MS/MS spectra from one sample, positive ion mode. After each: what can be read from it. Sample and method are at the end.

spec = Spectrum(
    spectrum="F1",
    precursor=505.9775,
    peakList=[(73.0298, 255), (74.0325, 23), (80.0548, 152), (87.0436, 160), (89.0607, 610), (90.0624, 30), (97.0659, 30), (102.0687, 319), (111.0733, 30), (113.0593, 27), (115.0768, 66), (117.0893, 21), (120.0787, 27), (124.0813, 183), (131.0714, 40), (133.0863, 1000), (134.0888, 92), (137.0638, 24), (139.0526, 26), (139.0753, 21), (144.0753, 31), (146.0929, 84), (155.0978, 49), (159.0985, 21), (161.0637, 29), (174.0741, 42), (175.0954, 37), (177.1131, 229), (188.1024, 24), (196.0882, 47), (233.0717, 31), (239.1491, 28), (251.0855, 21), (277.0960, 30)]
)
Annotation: By mass alone: 133.0863 C6H13O3+, 89.0607 C4H9O2+, 87.0436 C4H7O2+. Possible markers: 133.0863 (polyethylene glycol unit), 89.0607 (polyethylene glycol unit). Retention time: 4.3 min.

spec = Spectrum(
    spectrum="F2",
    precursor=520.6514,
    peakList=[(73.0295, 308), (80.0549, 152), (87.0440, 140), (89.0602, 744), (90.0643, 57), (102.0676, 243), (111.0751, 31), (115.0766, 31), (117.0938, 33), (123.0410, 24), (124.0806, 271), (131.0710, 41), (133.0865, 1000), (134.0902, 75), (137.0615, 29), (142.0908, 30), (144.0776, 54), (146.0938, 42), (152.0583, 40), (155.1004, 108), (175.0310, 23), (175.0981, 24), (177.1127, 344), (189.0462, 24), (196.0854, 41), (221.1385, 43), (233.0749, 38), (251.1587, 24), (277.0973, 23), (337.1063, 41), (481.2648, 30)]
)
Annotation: By mass alone: 133.0865 C6H13O3+, 89.0602 C4H9O2+, 87.0440 C4H7O2+. Possible markers: 133.0865 (polyethylene glycol unit), 89.0602 (polyethylene glycol unit). Retention time: 4.4 min.

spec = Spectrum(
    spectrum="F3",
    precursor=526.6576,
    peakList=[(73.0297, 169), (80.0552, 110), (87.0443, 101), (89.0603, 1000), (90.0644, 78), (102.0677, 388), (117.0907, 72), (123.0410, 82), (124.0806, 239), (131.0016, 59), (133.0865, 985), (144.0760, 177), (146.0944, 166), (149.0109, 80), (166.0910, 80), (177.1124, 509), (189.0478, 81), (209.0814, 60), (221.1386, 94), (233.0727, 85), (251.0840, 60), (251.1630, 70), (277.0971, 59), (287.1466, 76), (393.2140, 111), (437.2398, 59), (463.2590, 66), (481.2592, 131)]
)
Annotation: By mass alone: 144.0760 C5H10N3O2+, 133.0865 C6H13O3+, 89.0603 C4H9O2+, 87.0443 C4H7O2+. Possible markers: 133.0865 (polyethylene glycol unit), 89.0603 (polyethylene glycol unit). Retention time: 4.4 min.

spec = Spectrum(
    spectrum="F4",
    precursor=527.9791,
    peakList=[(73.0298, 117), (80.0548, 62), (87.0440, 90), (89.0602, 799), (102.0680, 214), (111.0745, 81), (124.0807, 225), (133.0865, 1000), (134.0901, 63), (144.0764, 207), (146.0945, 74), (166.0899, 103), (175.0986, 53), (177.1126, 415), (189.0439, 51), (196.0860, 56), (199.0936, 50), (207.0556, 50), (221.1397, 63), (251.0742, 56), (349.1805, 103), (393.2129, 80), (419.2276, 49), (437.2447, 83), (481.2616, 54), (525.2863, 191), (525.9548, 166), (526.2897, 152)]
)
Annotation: By mass alone: 144.0764 C5H10N3O2+, 133.0865 C6H13O3+, 89.0602 C4H9O2+, 87.0440 C4H7O2+. Possible markers: 133.0865 (polyethylene glycol unit), 89.0602 (polyethylene glycol unit). Retention time: 4.4 min.

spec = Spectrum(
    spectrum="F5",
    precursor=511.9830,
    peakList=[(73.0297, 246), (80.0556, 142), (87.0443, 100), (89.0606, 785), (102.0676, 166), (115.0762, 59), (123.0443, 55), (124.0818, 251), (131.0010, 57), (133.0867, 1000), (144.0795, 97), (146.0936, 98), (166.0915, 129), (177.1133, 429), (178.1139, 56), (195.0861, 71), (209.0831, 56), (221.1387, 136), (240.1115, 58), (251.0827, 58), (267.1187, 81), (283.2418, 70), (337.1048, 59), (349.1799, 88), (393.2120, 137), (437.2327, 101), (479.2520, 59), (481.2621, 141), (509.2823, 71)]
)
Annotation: By mass alone: 133.0867 C6H13O3+, 115.0762 C6H11O2+, 89.0606 C4H9O2+, 87.0443 C4H7O2+. Possible markers: 133.0867 (polyethylene glycol unit), 89.0606 (polyethylene glycol unit). Retention time: 4.3 min.

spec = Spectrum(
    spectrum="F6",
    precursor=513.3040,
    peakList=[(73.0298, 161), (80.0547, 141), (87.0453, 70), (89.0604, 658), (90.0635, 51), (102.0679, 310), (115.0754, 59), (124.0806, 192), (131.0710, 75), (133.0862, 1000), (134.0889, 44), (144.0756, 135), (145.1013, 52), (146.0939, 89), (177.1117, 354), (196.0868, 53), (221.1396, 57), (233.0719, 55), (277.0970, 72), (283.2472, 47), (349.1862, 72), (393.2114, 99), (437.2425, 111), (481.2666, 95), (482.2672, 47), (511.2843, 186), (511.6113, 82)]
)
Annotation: By mass alone: 145.1013 C11H13+, 131.0710 C6H11O3+, 89.0604 C4H9O2+. Possible markers: 89.0604 (polyethylene glycol unit). Retention time: 4.3 min.

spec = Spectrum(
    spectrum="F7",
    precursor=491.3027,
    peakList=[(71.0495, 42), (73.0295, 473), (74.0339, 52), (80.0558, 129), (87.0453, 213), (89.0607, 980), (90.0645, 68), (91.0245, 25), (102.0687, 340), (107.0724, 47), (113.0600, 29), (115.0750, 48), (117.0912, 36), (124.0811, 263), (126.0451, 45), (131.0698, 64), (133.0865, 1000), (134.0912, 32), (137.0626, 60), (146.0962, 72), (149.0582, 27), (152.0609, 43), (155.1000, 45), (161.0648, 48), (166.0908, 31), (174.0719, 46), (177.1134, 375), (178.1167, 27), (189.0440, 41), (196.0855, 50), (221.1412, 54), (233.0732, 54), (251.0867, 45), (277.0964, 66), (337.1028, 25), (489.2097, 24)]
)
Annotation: By mass alone: 146.0962 C10H12N+, 133.0865 C6H13O3+, 89.0607 C4H9O2+. Possible markers: 133.0865 (polyethylene glycol unit), 89.0607 (polyethylene glycol unit). Retention time: 4.3 min.

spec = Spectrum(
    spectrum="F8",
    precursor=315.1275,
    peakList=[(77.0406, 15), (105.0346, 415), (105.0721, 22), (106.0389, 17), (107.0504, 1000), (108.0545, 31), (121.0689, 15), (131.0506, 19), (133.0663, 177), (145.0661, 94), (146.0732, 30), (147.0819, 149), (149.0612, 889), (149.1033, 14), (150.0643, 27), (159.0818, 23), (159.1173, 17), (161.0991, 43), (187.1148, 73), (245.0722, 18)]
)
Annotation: Tentative formulas, best first: C16H19N4OS+ (88% of fragment height). The first would be C16H18N4OS as [M+H]+. Retention time: 3.6 min.

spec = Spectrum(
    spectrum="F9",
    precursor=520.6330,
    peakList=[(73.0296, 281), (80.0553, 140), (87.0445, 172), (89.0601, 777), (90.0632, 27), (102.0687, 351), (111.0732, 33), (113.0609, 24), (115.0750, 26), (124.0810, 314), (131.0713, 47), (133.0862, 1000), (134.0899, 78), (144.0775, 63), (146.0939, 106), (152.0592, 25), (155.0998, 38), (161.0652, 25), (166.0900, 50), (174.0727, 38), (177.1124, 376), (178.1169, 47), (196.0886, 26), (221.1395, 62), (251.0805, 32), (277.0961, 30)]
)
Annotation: By mass alone: 89.0601 C4H9O2+, 87.0445 C4H7O2+. Possible markers: 89.0601 (polyethylene glycol unit). Retention time: 4.3 min.

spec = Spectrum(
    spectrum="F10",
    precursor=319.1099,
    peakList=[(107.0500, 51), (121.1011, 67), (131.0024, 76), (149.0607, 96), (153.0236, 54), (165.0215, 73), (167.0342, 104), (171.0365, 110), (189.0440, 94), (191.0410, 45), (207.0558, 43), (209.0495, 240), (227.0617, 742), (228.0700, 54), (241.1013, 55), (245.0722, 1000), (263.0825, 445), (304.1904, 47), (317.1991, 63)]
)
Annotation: By mass alone: 121.1011 C9H13+, 107.0500 C7H7O+. Retention time: 3.5 min.

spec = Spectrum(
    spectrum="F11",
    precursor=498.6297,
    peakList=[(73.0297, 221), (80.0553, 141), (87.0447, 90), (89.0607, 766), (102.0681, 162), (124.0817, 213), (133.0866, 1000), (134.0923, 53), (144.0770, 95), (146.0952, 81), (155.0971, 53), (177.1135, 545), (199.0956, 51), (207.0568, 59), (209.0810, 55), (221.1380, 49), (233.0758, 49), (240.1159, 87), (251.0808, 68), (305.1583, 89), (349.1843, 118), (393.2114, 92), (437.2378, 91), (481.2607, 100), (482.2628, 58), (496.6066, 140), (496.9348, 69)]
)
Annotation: By mass alone: 133.0866 C6H13O3+, 89.0607 C4H9O2+, 87.0447 C4H7O2+. Possible markers: 133.0866 (polyethylene glycol unit), 89.0607 (polyethylene glycol unit). Retention time: 4.3 min.

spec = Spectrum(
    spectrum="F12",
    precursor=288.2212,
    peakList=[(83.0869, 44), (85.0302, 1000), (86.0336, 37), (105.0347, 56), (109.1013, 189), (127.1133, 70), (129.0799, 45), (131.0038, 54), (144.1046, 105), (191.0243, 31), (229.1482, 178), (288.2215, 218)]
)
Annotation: Neutral losses: C3H9N to 229.1482. By mass alone: 109.1013 C8H13+. Retention time: 3.8 min.

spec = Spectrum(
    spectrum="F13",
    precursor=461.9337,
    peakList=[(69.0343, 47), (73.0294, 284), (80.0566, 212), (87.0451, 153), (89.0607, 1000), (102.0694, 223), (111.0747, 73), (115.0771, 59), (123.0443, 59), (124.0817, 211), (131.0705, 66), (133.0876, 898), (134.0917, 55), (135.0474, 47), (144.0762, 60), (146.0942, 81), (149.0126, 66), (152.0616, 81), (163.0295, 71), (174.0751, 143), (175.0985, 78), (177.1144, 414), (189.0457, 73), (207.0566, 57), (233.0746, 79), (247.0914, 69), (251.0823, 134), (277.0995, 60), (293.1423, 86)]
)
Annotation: By mass alone: 144.0762 C5H10N3O2+, 89.0607 C4H9O2+, 87.0451 C4H7O2+, 73.0294 C3H5O2+. Possible markers: 89.0607 (polyethylene glycol unit). Retention time: 4.2 min.

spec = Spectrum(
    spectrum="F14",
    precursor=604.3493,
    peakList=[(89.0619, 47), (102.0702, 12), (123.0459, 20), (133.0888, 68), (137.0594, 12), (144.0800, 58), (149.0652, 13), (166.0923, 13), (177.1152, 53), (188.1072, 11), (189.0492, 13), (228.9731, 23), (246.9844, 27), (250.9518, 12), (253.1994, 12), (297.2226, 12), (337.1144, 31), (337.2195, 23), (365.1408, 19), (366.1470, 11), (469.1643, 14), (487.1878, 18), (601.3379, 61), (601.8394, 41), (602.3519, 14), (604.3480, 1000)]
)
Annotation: Best ion formula, uncertain: C34H46N5O5+. Retention time: 4.1 min.

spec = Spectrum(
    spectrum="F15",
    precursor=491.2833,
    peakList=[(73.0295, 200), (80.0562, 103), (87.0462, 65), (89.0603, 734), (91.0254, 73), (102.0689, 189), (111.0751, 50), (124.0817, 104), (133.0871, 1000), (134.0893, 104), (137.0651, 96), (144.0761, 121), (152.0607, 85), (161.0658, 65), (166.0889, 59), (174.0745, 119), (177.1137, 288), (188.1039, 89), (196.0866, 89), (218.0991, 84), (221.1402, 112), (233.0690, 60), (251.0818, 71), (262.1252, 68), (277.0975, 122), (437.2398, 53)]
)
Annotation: By mass alone: 144.0761 C5H10N3O2+, 89.0603 C4H9O2+. Possible markers: 89.0603 (polyethylene glycol unit). Retention time: 4.3 min.

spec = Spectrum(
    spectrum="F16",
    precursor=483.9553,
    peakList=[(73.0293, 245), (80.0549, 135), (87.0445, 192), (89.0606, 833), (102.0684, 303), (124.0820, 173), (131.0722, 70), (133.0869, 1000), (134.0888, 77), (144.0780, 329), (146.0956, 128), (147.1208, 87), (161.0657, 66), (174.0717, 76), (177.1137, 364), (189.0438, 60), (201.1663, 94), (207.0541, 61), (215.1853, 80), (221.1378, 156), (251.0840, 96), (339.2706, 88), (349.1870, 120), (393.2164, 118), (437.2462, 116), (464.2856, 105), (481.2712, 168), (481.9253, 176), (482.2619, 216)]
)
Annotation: By mass alone: 133.0869 C6H13O3+, 89.0606 C4H9O2+, 87.0445 C4H7O2+, 73.0293 C3H5O2+. Possible markers: 133.0869 (polyethylene glycol unit), 89.0606 (polyethylene glycol unit). Retention time: 4.3 min.

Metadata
Source: Homo sapiens
Acquired on: maXis
Preparation in this study: Stool swabs extracted in 1:9 water:ethanol overnight at -20 C; milk extracted with methanol (1:4), resuspended in 1:1 methanol:water. C18 UHPLC, Bruker maXis HD qToF, positive mode MS/MS.
Method: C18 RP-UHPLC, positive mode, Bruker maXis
Clinical group: preterm infant
Material: infant stool
Title: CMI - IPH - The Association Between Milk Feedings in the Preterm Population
